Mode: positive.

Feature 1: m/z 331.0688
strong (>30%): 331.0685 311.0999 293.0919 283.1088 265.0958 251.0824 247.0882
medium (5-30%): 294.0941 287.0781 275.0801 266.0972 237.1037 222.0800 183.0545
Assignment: The ion is C17H12N2NaO4+. Another ion of the same compound would help confirm this. Some main peaks are unassigned, so the spectrum may be mixed. tR 4.6 min.

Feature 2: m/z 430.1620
strong (>30%): 398.1352 [C20H20N3O6+ (loss of CH4O)] 327.0966 309.0883 [C17H13N2O4+] 299.1021 [C16H15N2O4+]
medium (5-30%): 399.1345 380.1281 354.1087 [C18H16N3O5+ (loss of C3H8O2)] 328.1009 300.0982 [C15H14N3O4+] 283.0697 281.0906 [C13H15NO6+•] 251.0793 [C12H13NO5+•] 213.0652 179.0375
Assignment: Ion formula probably C21H24N3O7+. Confidence 0.53. tR 4.6 min.

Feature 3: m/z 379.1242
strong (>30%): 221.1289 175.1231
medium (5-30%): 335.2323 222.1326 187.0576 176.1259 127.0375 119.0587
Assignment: Formula candidates: C19H24ClN2O2S+ (56% of fragment height). tR 4.8 min.

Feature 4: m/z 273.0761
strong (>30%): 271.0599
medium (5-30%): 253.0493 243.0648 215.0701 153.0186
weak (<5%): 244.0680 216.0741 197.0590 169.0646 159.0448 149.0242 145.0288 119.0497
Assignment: Likely formula C15H12O5 ([M+H]+, ion C15H13O5+). tR 4.8 min.

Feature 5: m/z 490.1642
strong (>30%): 474.1671 327.0959 [C21H15N2S+] 309.0881
medium (5-30%): 446.1683 428.1591 402.1465 310.0899 299.1034 [C16H15N2O4+] 291.0772 [C17H11N2O3+] 281.0893 [C13H15NO6+•] 263.0817 [C16H11N2O2+] 255.0773 [C14H11N2O3+] 237.0638 227.0800
Assignment: Ion formula probably C23H28N3O7S+. Confidence 0.53. tR 5.1 min.

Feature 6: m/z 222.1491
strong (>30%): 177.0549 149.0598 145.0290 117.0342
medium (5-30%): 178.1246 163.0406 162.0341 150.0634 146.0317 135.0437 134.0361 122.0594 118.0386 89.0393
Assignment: Ion formula probably C13H20NO2+. Some main peaks are unassigned, so the spectrum may be mixed. tR 5.2 min.

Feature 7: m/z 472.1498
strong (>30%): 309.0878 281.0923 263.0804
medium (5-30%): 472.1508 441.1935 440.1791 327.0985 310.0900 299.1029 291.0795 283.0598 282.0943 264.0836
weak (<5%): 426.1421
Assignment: Likely formula C26H21N3O6 ([M+H]+, ion C26H22N3O6+). tR 5.3 min.

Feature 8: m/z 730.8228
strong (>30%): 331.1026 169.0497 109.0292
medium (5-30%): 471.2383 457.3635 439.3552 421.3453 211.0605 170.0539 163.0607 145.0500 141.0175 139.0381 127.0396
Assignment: Small ions: 169.0497 C8H9O4+, 163.0607 C6H11O5+, 145.0500 C6H9O4+, 127.0396 C6H7O3+. Commonly read as 163.0607 (hexose oxonium), though other structures fit. tR 5.4 min.

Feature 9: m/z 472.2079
strong (>30%): 440.1812 [C23H26N3O6+ (loss of CH4O)] 327.0966 309.0868 [C17H13N2O4+] 299.1040 [C16H15N2O4+]
medium (5-30%): 441.1866 422.1703 394.1749 [C19H26N2O7+•] 328.1007 310.0884 300.1068 291.0791 283.0739 281.0934 [C16H13N2O3+] 251.0816 [C15H11N2O2+]
Assignment: Likely formula C24H29N3O7 ([M+H]+, ion C24H30N3O7+). Confidence 0.89. tR 5.5 min.

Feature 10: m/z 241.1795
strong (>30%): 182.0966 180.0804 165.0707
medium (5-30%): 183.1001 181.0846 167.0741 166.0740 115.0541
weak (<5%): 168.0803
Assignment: Ion formula probably C14H25O3+. May be an in-source fragment. Some main peaks are unassigned, so the spectrum may be mixed. tR 6.3 min.

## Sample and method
Source given for the study: food metagenome
Acquired on: maXis
Study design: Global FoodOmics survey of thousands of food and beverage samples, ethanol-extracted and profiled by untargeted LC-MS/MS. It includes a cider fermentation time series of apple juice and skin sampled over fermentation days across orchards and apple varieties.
Material: food
Extract: ethanol-water
Method: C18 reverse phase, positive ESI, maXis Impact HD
Project: GFOP - Food - Plate1-26;28
Repository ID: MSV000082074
